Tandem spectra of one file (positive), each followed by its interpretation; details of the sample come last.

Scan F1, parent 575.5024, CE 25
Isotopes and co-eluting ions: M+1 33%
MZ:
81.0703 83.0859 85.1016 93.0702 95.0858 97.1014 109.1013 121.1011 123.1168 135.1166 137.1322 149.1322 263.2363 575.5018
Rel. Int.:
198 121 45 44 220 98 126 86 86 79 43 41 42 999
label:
[C6H9+] [C6H11+] [C6H13+] [C7H9+] [C7H11+] [C7H13+] [C8H13+] [C9H13+] [C9H15+] [C10H15+] [C10H17+] [C11H17+] [C18H31O+] [precursor]
Interpretation: Tentative composition C37H67O4+. The call may need more than this one scan. (p = 0.64). Retention 16.5 min.

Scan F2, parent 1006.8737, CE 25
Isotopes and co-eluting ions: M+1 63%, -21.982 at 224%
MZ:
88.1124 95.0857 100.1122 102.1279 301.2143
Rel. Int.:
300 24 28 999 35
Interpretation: Tentative composition C65H116NO6+. (p = 0.79). Retention 16.5 min.

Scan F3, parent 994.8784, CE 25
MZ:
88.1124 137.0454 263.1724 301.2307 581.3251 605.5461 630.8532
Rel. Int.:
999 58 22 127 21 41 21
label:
- [C4H9O5+] - - - - -
Interpretation: Tentative composition C64H116NO6+. Likely class: Glycerolipids. (p = 0.87). Retention 16.6 min.

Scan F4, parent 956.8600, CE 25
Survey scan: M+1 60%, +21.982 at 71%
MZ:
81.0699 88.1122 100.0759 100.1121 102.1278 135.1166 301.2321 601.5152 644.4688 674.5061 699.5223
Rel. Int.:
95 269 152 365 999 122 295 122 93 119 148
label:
[C6H9+] - - - - [C10H15+] - - - - -
Interpretation: Tentative composition C61H114NO6+. This scan alone may not settle the call. (p = 0.81). Retention 16.6 min.

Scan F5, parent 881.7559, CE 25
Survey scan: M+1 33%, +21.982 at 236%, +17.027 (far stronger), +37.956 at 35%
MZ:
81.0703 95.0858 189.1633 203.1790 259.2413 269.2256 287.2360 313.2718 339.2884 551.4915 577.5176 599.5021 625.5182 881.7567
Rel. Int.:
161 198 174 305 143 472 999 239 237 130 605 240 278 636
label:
[C6H9+] [C7H11+] [C14H21+] [C15H23+] [C19H31+] [C20H29+] - - [C21H39O3+] - [C37H69O4+] [C39H67O4+] [C41H69O4+] [precursor]
Interpretation: Ion formula C57H101O6+; adduct and structure open. Likely class: Glycerolipids. (p = 0.99). Retention 16.5 min.

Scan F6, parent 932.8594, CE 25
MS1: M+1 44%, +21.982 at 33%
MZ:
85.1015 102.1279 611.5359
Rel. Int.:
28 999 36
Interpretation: Tentative composition C59H114NO6+. This scan alone may not settle the call. (p = 0.79). Retention 16.5 min.

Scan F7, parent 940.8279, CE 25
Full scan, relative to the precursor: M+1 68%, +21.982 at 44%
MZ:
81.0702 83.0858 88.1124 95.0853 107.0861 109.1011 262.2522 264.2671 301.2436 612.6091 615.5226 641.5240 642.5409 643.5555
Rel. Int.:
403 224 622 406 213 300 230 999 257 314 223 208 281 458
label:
[C6H9+] [C6H11+] - [C7H11+] [C8H11+] [C8H13+] [C18H32N+] - - [C42H78NO+] [C39H69NO4+•] - - [C41H73NO4+•]
Interpretation: Tentative composition C60H110NO6+. (p = 0.73). Retention 16.4 min.

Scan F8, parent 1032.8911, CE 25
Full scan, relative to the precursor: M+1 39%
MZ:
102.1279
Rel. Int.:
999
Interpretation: Tentative composition C67H118NO6+. (p = 0.81). Retention 16.4 min.

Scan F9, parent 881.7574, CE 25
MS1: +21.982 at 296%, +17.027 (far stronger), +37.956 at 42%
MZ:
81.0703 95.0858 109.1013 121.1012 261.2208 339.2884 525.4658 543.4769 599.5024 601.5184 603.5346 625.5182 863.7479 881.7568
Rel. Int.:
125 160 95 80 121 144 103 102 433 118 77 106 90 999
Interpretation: Mass differences fit H2O to 863.7479. Low-mass fragments fit 121.1012 C9H13+, 109.1013 C8H13+, 95.0858 C7H11+, 81.0703 C6H9+. Retention 16.4 min.

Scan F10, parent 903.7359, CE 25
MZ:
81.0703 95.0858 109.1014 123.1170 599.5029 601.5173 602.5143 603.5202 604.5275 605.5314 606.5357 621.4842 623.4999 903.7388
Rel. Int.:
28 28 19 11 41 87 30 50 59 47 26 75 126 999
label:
[C6H9+] [C7H11+] [C8H13+] [C9H15+] - - - - - [C42H69O2+] - [C39H66NaO4+] [C39H68NaO4+] [precursor]
Interpretation: Ion C57H100NaO6+, likely [M+Na]+ of C57H100O6; structure open. (p = 0.90) The spectrum may be mixed. Retention 16.2 min.

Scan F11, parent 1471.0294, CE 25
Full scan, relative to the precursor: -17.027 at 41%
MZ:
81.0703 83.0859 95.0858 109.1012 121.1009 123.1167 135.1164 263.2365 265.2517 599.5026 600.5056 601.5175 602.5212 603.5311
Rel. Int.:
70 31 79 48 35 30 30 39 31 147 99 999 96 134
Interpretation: Ion formula C81H148NO17P2+; adduct and structure open. What was isolated is the M+2 isotope of that ion. Retention 16.1 min.

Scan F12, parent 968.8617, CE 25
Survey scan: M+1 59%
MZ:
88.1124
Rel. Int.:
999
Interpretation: Tentative composition C62H114NO6+. This scan alone may not settle the call. (p = 0.70). Retention 16.4 min.

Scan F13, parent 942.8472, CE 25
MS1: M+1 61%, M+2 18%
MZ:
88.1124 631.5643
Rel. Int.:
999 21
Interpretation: Tentative composition C60H112NO6+. This scan alone may not settle the call. (p = 0.81). Retention 16.3 min.

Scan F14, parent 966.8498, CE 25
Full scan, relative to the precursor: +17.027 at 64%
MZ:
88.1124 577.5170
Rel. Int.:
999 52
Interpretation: Tentative composition C62H112NO6+. This scan alone may not settle the call. (p = 0.79). Retention 16.2 min.

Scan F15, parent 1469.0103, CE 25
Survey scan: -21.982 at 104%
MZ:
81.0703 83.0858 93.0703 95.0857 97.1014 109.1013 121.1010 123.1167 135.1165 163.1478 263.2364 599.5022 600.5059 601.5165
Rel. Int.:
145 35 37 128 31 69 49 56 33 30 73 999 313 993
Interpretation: Ion formula C81H148NO17P2+; adduct and structure open. Some main peaks are unassigned, so the spectrum may be mixed. Retention 16.2 min.

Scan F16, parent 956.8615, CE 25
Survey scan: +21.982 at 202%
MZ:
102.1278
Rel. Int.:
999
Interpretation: Tentative composition C61H114NO6+. (p = 0.88). Retention 16.2 min.

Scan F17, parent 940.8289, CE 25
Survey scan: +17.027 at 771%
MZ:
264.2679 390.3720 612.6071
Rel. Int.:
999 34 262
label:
[C18H34N+] - [C42H78NO+]
Interpretation: Tentative composition C60H110NO6+. This scan alone may not settle the call. (p = 0.80). Retention 16.3 min.

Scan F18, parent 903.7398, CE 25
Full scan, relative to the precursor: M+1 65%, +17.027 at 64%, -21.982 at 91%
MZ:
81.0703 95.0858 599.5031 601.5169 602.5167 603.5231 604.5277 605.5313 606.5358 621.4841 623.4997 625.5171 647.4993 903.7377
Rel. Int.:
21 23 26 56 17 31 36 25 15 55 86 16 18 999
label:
[C6H9+] [C7H11+] - [C37H70NaO4+] - - - [C42H69O2+] - [C39H66NaO4+] [C39H68NaO4+] - [C41H68NaO4+] [precursor]
Interpretation: Tentative composition C57H100NaO6+. Retention 16.3 min.

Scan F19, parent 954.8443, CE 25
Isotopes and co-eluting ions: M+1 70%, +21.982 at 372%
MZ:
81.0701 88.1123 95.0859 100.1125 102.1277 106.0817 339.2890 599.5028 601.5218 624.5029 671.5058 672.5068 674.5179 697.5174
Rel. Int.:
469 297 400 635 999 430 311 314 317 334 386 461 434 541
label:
[C6H9+] - [C7H11+] - - - [C21H39O3+] [C39H67O4+] [C39H69O4+] - - - - -
Interpretation: Tentative composition C61H112NO6+. (p = 0.76). Retention 16.2 min.

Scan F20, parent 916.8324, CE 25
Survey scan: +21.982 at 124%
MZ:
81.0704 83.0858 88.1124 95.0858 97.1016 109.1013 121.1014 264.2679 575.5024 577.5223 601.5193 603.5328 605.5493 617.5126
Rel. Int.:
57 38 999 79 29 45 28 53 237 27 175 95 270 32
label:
[C6H9+] - - [C7H11+] - [C8H13+] - [C18H34N+] [C37H67O4+] - [C39H69O4+] [C39H71O4+] [C39H73O4+] -
Interpretation: Ion formula C58H110NO6+; adduct and structure open. Likely class: Glycerolipids. This scan alone may not settle the call. (p = 0.90). Retention 16.4 min.

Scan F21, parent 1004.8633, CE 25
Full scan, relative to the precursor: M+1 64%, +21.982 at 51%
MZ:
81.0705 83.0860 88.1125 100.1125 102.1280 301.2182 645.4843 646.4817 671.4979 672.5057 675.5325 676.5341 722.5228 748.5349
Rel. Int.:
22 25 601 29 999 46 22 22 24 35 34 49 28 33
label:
- - - - - - - - - - - [C44H70NO4+] - -
Interpretation: Tentative composition C65H114NO6+. (p = 0.61). Retention 16.2 min.

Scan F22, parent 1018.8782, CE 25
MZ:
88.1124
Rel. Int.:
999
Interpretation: Tentative composition C66H116NO6+. Likely class: Glycerolipids. (p = 0.83). Retention 16.4 min.

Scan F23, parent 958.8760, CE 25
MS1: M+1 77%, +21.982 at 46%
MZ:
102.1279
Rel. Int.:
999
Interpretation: Tentative composition C61H116NO6+. (p = 0.83). Retention 16.5 min.

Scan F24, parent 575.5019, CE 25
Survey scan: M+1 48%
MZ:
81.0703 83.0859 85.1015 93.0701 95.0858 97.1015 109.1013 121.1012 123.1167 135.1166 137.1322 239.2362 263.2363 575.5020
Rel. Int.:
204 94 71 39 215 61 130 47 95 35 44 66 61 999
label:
[C6H9+] [C6H11+] [C6H13+] [C7H9+] [C7H11+] [C7H13+] [C8H13+] [C9H13+] [C9H15+] [C10H15+] [C10H17+] [C16H31O+] [C18H31O+] [precursor]
Interpretation: Tentative composition C37H67O4+. The call may need more than this one scan. (p = 0.68). Retention 16.2 min.

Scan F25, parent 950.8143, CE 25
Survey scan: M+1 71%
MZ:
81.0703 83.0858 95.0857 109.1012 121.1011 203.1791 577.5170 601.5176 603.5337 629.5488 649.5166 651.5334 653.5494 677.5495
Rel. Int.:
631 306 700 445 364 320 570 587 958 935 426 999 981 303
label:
[C6H9+] [C6H11+] [C7H11+] [C8H13+] [C9H13+] [C15H23+] [C35H70NaO4+] - - - [C41H70NaO4+] [C41H72NaO4+] - [C43H74NaO4+]
Interpretation: Tentative composition C59H109NNaO6+. Another ion of the same compound would help confirm this. (p = 0.84). Retention 16.5 min.

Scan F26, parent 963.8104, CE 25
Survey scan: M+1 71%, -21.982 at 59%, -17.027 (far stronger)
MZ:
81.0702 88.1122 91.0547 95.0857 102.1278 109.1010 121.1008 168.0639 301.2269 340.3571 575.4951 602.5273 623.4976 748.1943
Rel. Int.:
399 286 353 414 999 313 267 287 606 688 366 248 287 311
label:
[C6H9+] [C5H14N+] [C7H7+] [C7H11+] [C6H16N+] [C8H13+] [C9H13+] - [C19H29N2O+] [C22H46NO+] [C39H63N2O+] [C39H70O4+•] [C36H67N2O6+] -
Interpretation: Tentative composition C61H107N2O6+. Another ion of the same compound would help confirm this. (p = 0.73). Retention 16.1 min.

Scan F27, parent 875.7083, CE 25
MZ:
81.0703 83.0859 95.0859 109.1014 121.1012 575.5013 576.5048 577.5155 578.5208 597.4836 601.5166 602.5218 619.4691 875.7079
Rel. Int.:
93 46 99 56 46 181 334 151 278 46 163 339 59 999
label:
[C6H9+] [C6H11+] [C7H11+] [C8H13+] [C9H13+] [C35H68NaO4+] - [C35H70NaO4+] - [C37H66NaO4+] [C37H70NaO4+] - [C39H64NaO4+] [precursor]
Interpretation: Ion formula C55H96NaO6+; adduct and structure open. This scan alone may not settle the call. (p = 0.96). Retention 16.1 min.

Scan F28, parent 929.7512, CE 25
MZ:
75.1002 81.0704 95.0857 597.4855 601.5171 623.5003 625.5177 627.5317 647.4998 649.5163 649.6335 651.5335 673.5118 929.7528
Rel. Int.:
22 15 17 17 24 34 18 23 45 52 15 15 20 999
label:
- [C6H9+] [C7H11+] [C37H66NaO4+] [C37H70NaO4+] [C39H68NaO4+] - [C39H72NaO4+] [C41H68NaO4+] [C41H70NaO4+] - - - [precursor]
Interpretation: Tentative composition C59H102NaO6+. The spectrum may be mixed. Retention 16.4 min.

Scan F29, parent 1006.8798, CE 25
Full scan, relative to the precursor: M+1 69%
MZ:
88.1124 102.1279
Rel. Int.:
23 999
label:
- [C6H16N+]
Interpretation: Tentative composition C65H116NO6+. This scan alone may not settle the call. (p = 0.78). Retention 16.3 min.

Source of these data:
Organism or sample type: Mus musculus
Instrument: Thermo Q Exactive Plus Orbitrap
Material: liver
Method: positive mode, reversed phase C18
Genotype: wild type
Treatment: 24 h fasting, no NAC
Run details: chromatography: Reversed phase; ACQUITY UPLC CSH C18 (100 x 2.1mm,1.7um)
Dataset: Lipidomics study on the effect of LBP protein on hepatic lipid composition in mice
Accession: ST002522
